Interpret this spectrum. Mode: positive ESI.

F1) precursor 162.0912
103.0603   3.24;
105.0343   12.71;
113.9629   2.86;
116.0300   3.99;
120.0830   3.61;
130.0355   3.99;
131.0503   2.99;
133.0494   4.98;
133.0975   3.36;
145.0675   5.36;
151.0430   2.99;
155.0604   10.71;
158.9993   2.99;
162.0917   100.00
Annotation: Best ion formula, uncertain: C10H12NO+. It comes off at 2.4 min.

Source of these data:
Organism or sample type: Homo sapiens
MS platform: maXis
Material: feces
Data set: Danone fermentation study
Tags: fecal, fermentation, fermented foods
